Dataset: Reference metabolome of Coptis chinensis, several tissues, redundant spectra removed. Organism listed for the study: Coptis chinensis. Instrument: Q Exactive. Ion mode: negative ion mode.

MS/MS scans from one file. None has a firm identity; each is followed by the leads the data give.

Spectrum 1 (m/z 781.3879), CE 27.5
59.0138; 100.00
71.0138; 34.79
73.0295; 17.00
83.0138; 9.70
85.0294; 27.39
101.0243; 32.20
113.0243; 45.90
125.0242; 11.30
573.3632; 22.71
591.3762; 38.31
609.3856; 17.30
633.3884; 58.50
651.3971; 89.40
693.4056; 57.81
Fragments with one fitting formula: 125.0242 C6H5O3-, 113.0243 C5H5O3-, 101.0243 C4H5O3-, 85.0294 C4H5O2-, 83.0138 C4H3O2-, 73.0295 C3H5O2-, 71.0138 C3H3O2-, 59.0138 C2H3O2-. Possible markers: 113.0243 (hexuronic acid or hexose fragment).

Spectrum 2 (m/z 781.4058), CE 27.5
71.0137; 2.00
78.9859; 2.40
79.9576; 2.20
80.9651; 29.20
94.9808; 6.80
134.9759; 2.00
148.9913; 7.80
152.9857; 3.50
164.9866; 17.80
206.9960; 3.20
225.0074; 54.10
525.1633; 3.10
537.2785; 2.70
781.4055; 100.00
Ion C37H65O15S-, likely [M-H]- of C37H66O15S; structure open. Estimated probability 0.73.
Annotated peaks: m/z 781.4055 C37H65O15S- precursor; m/z 537.2785 C21H45O15-; m/z 525.1633 C21H33O13S-; m/z 225.0074 C6H9O7S-; m/z 164.9866 C4H5O5S-; m/z 152.9857 C3H5O5S-; m/z 148.9913 C4H5O4S-; m/z 94.9808 CH3O3S-; m/z 80.9651 HO3S-; m/z 78.9859 CH3O2S-

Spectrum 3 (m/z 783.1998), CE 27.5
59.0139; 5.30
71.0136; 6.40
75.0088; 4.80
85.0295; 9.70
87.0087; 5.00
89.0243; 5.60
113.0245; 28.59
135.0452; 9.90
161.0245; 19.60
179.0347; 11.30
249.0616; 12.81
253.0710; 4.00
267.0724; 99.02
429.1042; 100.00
Best ion formula, uncertain: C34H39O21-. Estimated probability 0.85.
Annotated peaks: m/z 429.1042 C18H21O12-; m/z 267.0724 C9H15O9-; m/z 253.0710 C12H13O6-; m/z 249.0616 C9H13O8-; m/z 179.0347 C9H7O4-; m/z 161.0245 C9H5O3-; m/z 135.0452 C8H7O2-; m/z 113.0245 C5H5O3-; m/z 89.0243 C3H5O3-; m/z 87.0087 C3H3O3-; m/z 85.0295 C4H5O2-; m/z 75.0088 C2H3O3-; m/z 71.0136 C3H3O2-; m/z 59.0139 C2H3O2-

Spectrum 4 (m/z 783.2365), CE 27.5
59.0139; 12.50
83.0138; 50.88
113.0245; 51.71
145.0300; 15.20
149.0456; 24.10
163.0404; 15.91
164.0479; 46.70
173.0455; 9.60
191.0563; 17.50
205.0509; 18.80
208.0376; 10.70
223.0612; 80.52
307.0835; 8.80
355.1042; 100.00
Best ion formula, uncertain: C35H43O20-. Estimated probability 0.81.
Annotated peaks: m/z 355.1042 C16H19O9-; m/z 307.0835 C15H15O7-; m/z 223.0612 C11H11O5-; m/z 208.0376 C10H8O5-•; m/z 205.0509 C11H9O4-; m/z 191.0563 C7H11O6-; m/z 173.0455 C7H9O5-; m/z 164.0479 C9H8O3-•; m/z 163.0404 C9H7O3-; m/z 149.0456 C5H9O5-; m/z 145.0300 C9H5O2-; m/z 113.0245 C5H5O3-; m/z 83.0138 C4H3O2-; m/z 59.0139 C2H3O2-

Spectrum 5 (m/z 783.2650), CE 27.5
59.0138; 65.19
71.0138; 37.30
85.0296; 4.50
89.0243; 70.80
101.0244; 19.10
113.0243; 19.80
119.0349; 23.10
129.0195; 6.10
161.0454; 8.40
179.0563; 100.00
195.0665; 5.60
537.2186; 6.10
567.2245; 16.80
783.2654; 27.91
Fragments with one fitting formula: 129.0195 C5H5O4-, 113.0243 C5H5O3-, 101.0244 C4H5O3-, 89.0243 C3H5O3-, 71.0138 C3H3O2-, 59.0138 C2H3O2-. Possible markers: 113.0243 (hexuronic acid or hexose fragment), 89.0243 (lactate).

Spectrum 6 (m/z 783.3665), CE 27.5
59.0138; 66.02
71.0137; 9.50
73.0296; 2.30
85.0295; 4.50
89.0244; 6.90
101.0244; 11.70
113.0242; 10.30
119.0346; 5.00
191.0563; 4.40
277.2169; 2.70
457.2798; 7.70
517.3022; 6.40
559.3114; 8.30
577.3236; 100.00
Fragments with one fitting formula: 113.0242 C5H5O3-, 101.0244 C4H5O3-, 89.0244 C3H5O3-, 71.0137 C3H3O2-, 59.0138 C2H3O2-.

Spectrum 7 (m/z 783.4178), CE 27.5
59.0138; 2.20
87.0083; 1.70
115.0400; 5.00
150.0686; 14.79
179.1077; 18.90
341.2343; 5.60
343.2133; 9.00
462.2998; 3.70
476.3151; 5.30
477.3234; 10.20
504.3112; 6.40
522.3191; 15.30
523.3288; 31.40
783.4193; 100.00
Best ion formula, uncertain: C40H63O15-. Estimated probability 0.63.
Annotated peaks: m/z 783.4193 C40H63O15- precursor; m/z 523.3288 C29H47O8-; m/z 522.3191 C29H46O8-•; m/z 504.3112 C29H44O7-•; m/z 477.3234 C28H45O6-; m/z 476.3151 C28H44O6-•; m/z 462.2998 C27H42O6-•; m/z 343.2133 C18H31O6-; m/z 341.2343 C19H33O5-; m/z 179.1077 C11H15O2-; m/z 150.0686 C9H10O2-•; m/z 115.0400 C5H7O3-; m/z 87.0083 C3H3O3-; m/z 59.0138 C2H3O2-

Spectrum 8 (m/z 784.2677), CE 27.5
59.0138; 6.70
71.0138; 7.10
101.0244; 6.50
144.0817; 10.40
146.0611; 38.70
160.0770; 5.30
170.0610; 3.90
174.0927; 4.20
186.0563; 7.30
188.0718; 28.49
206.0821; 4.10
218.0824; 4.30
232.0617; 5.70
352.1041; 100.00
Fragments with one fitting formula: 144.0817 C10H10N-, 101.0244 C4H5O3-, 71.0138 C3H3O2-, 59.0138 C2H3O2-.

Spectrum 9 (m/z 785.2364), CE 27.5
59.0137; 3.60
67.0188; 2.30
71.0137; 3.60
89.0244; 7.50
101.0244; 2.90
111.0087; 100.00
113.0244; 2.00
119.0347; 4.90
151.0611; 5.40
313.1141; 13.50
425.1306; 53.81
Fragments with one fitting formula: 111.0087 C5H3O3-, 89.0244 C3H5O3-.

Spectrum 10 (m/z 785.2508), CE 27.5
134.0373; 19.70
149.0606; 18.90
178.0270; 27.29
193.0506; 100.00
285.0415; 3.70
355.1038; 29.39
Ion C35H45O20-, likely [M-H]- of C35H46O20; structure open. Estimated probability 0.86.
Annotated peaks: m/z 355.1038 C16H19O9-; m/z 193.0506 C10H9O4-; m/z 178.0270 C9H6O4-•; m/z 149.0606 C9H9O2-; m/z 134.0373 C8H6O2-•

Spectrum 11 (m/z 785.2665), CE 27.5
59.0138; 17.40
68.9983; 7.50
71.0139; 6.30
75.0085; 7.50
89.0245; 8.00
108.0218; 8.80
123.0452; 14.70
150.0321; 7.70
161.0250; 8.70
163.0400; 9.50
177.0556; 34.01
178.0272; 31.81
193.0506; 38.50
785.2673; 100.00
Best ion formula, uncertain: C39H45O17-. Estimated probability 0.50.
Annotated peaks: m/z 785.2673 C39H45O17- precursor; m/z 193.0506 C10H9O4-; m/z 178.0272 C9H6O4-•; m/z 177.0556 C10H9O3-; m/z 163.0400 C9H7O3-; m/z 161.0250 C9H5O3-; m/z 150.0321 C8H6O3-•; m/z 123.0452 C7H7O2-; m/z 108.0218 C6H4O2-•; m/z 89.0245 C3H5O3-; m/z 75.0085 C2H3O3-; m/z 71.0139 C3H3O2-; m/z 68.9983 C3HO2-; m/z 59.0138 C2H3O2-

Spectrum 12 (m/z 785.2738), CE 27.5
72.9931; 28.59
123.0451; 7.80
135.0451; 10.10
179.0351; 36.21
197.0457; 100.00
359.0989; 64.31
Fragments with one fitting formula: 123.0451 C7H7O2-, 72.9931 C2HO3-.

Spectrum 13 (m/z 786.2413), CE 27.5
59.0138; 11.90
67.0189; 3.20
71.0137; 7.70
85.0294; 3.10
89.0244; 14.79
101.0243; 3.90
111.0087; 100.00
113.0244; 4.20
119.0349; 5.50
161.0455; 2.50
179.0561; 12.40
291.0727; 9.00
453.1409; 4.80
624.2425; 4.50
Fragments with one fitting formula: 111.0087 C5H3O3-, 89.0244 C3H5O3-, 71.0137 C3H3O2-, 59.0138 C2H3O2-.

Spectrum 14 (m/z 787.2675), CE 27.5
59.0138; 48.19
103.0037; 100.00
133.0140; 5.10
Best ion formula, uncertain: C35H47O20-. Estimated probability 0.52.
Annotated peaks: m/z 133.0140 C4H5O5-; m/z 103.0037 C3H3O4-; m/z 59.0138 C2H3O2-

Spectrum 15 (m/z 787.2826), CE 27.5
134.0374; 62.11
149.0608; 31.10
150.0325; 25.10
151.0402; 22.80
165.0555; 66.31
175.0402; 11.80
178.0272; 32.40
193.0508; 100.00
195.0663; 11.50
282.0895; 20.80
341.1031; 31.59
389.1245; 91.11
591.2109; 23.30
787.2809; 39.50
Ion C39H47O17-, likely [M-H]- of C39H48O17; structure open. Estimated probability 0.86.
Annotated peaks: m/z 787.2809 C39H47O17- precursor; m/z 591.2109 C29H35O13-; m/z 389.1245 C20H21O8-; m/z 341.1031 C19H17O6-; m/z 282.0895 C17H14O4-•; m/z 195.0663 C10H11O4-; m/z 193.0508 C10H9O4-; m/z 178.0272 C9H6O4-•; m/z 175.0402 C10H7O3-; m/z 165.0555 C9H9O3-; m/z 151.0402 C8H7O3-; m/z 150.0325 C8H6O3-•; m/z 149.0608 C9H9O2-; m/z 134.0374 C8H6O2-•
